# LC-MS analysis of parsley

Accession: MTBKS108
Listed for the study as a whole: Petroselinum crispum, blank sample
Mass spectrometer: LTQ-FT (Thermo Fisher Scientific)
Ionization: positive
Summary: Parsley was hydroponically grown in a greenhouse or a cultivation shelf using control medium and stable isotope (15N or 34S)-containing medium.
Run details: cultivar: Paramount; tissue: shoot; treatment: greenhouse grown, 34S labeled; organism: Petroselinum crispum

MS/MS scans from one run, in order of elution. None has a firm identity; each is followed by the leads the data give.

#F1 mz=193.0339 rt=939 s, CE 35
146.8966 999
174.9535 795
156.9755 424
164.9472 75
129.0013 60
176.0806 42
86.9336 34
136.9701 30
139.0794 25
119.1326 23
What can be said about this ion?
Likely inorganic or metal-containing ion. The spectrum may be mixed.

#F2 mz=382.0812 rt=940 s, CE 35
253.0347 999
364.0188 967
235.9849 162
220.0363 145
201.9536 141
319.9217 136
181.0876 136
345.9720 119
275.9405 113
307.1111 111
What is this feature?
Tentative composition C14H16N5O6S+.

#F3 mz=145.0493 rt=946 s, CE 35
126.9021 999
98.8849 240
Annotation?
Tentative composition C6H9O4+. Some main peaks are unassigned, so the spectrum may be mixed.

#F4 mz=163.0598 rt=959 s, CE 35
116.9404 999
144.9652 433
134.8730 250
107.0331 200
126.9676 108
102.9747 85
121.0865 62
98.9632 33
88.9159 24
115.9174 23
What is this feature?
Tentative composition C6H11O5+. This scan alone may not settle the call. Some main peaks are unassigned, so the spectrum may be mixed.

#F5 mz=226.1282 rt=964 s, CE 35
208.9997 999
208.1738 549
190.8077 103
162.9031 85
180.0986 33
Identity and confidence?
Tentative composition C8H20NO6+. This scan alone may not settle the call. Some main peaks are unassigned, so the spectrum may be mixed.

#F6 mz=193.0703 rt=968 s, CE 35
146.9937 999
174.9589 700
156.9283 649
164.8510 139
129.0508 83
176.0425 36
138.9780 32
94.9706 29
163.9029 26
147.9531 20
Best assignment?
Tentative composition C7H13O6+. This scan alone may not settle the call. Some main peaks are unassigned, so the spectrum may be mixed. The spectrum may be mixed.

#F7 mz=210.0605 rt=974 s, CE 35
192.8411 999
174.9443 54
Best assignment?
Composition C6H12NO7+; not identified further. This scan alone may not settle the call. Some main peaks are unassigned, so the spectrum may be mixed.

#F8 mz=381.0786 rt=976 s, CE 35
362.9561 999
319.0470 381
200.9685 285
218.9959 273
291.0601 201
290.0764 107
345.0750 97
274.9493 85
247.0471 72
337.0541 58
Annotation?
Tentative composition C12H22KO11+. This ion alone may not settle the call. Some main peaks are unassigned, so the spectrum may be mixed.

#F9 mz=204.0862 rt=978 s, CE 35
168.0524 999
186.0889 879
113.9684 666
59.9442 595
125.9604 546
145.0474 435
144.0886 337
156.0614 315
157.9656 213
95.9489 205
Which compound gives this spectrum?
Composition C8H14NO5+; not identified further. This scan alone may not settle the call. Some main peaks are unassigned, so the spectrum may be mixed.

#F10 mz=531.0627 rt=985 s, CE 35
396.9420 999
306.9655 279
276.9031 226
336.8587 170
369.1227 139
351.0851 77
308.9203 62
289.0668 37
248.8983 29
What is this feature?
Likely inorganic or metal-containing ion.

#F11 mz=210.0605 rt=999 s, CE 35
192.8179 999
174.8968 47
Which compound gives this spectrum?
Composition C6H12NO7+; not identified further. This scan alone may not settle the call. Some main peaks are unassigned, so the spectrum may be mixed.

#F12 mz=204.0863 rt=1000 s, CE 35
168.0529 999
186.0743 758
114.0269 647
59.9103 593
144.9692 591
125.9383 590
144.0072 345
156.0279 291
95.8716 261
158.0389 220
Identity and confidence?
Composition C8H14NO5+; not identified further. This scan alone may not settle the call. Some main peaks are unassigned, so the spectrum may be mixed.

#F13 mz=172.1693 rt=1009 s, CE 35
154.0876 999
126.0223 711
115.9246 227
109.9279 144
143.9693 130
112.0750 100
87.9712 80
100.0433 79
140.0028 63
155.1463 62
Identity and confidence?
Tentative composition C10H22NO+. This scan alone may not settle the call. Some main peaks are unassigned, so the spectrum may be mixed.

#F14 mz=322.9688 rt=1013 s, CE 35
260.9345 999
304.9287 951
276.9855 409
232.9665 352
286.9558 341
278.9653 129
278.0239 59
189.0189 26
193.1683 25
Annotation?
Likely inorganic or metal-containing ion.

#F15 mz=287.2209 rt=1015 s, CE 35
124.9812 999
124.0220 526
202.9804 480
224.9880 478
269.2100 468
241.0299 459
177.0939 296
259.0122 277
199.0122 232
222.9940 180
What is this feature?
Tentative composition C16H31O4+. Some main peaks are unassigned, so the spectrum may be mixed.

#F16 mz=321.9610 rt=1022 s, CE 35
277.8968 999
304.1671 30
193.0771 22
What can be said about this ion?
Likely inorganic or metal-containing ion.

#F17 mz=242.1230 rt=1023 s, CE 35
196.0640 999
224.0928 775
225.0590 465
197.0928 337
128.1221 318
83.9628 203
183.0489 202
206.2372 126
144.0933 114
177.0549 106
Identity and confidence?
Precursor loses C3H9N to 183.0489. Formula: undetermined. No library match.

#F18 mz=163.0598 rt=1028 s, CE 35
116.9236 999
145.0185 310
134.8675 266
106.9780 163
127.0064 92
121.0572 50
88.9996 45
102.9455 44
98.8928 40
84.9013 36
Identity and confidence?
Tentative composition C6H11O5+. This ion alone may not settle the call. Some main peaks are unassigned, so the spectrum may be mixed.

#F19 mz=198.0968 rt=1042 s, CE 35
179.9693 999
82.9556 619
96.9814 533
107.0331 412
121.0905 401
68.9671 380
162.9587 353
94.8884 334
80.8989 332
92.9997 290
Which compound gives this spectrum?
Precursor loses C3H9NO2 to 107.0331. Formula: undetermined. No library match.

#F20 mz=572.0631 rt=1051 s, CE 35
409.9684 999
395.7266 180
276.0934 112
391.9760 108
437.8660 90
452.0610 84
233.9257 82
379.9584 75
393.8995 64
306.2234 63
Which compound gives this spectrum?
Likely inorganic or metal-containing ion.

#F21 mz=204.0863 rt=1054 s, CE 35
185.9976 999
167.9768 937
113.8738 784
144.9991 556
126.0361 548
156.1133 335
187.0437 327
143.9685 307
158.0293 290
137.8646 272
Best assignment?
Composition C8H14NO5+; not identified further. This scan alone may not settle the call. Some main peaks are unassigned, so the spectrum may be mixed.

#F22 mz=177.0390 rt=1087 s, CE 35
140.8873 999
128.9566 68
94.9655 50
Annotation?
Composition C6H9O6+; not identified further. This scan alone may not settle the call. Some main peaks are unassigned, so the spectrum may be mixed.

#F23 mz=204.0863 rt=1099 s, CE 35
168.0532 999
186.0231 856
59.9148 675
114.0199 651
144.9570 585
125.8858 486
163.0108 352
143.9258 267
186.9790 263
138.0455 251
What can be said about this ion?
Tentative composition C8H14NO5+. This scan alone may not settle the call. Some main peaks are unassigned, so the spectrum may be mixed. The spectrum may be mixed.

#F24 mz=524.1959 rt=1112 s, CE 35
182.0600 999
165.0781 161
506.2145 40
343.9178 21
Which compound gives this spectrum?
Ranked ion formulas (unconfirmed): C19H35NNaO14+, score 0.25. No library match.

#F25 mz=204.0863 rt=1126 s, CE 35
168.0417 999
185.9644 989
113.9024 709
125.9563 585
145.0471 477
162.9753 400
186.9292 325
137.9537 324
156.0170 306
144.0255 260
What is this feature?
Tentative composition C8H14NO5+. This ion alone may not settle the call. Some main peaks are unassigned, so the spectrum may be mixed. The spectrum may be mixed.

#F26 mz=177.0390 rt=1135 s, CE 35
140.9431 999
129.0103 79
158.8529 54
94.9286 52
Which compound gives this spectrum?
Composition C6H9O6+; not identified further. This scan alone may not settle the call. Some main peaks are unassigned, so the spectrum may be mixed.

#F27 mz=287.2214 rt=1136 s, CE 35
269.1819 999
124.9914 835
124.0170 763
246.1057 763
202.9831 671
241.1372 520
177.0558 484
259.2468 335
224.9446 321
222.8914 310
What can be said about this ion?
Tentative composition C16H31O4+. Some main peaks are unassigned, so the spectrum may be mixed.

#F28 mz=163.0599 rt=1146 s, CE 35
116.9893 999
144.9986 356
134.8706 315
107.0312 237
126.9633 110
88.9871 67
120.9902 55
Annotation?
Tentative composition C6H11O5+. This scan alone may not settle the call. Some main peaks are unassigned, so the spectrum may be mixed. The spectrum may be mixed.

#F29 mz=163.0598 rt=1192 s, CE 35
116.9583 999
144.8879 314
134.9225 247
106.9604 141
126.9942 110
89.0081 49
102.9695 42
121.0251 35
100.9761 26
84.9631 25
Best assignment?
Tentative composition C6H11O5+. This ion alone may not settle the call. Some main peaks are unassigned, so the spectrum may be mixed.

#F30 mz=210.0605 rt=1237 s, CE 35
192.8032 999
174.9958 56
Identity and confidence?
Composition C6H12NO7+; not identified further. This scan alone may not settle the call. Some main peaks are unassigned, so the spectrum may be mixed.
